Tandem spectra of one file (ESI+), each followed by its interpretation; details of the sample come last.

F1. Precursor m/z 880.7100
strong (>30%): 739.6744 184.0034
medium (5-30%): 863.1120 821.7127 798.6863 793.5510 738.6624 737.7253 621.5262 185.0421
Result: Ion formula probably C52H99NO7P+. A better scan would help confirm this. tR 3515 s.

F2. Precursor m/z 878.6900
strong (>30%): 737.6782 [C50H89O3+] 184.0134
weak (<5%): 861.7663 819.6506 761.7322 738.6832 605.5844 592.5443 579.5955 577.5072
Result: Ion formula probably C52H97NO7P+. A better scan would help confirm this. tR 3533 s.

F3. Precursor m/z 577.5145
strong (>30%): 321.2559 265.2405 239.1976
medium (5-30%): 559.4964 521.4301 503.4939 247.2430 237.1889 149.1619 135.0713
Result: The ion is C37H69O4+. A better scan would help confirm this. tR 3535 s.

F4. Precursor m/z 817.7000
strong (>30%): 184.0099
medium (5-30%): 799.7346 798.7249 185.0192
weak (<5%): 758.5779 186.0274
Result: Ion formula probably C47H96N2O6P+. What was isolated is the M+2 isotope of that ion. tR 3539 s.

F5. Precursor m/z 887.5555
strong (>30%): 627.5525 [C38H75O6+] 282.9979 [C11H8O7P+]
medium (5-30%): 605.5803 341.3619
weak (<5%): 869.8067 645.5634 503.4753 502.4766 343.3560 269.2037
Result: A weak lead: PI 38:4, C47H83O13P, [M+H]+. A better scan would help confirm this. tR 3543 s.

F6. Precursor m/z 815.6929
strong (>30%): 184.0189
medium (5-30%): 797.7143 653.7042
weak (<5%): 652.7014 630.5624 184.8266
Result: Ion formula probably C47H96N2O6P+. tR 3547 s.

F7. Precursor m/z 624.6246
strong (>30%): 606.6137 [C40H80NO2+ (H2O lost)] 284.2925 [C18H38NO+]
medium (5-30%): 606.7122 340.3564 [C22H46NO+] 333.7008 302.2975 268.2986 [C18H38N+] 266.2819 [C18H36N+] 226.9734 105.0737
Result: A weak lead: Cer 40:0;O2, C40H81NO3, [M+H]+. tR 3553 s.

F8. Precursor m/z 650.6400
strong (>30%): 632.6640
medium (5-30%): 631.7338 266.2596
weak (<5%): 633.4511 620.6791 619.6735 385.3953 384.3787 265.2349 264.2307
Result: Ion formula probably C42H84NO3+. A better scan would help confirm this. Much of the strong signal is not assigned to this ion. tR 3562 s.

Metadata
Species: Homo sapiens
Mass spectrometer: LTQ Orbitrap Velos
Preparation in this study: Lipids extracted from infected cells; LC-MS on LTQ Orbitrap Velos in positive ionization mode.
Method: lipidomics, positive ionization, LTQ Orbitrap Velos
Time: 12 h post-infection
Material: cells
Treatment: icSARS-CoV infection
Dose: MOI 5
Strain: 2B4
Project: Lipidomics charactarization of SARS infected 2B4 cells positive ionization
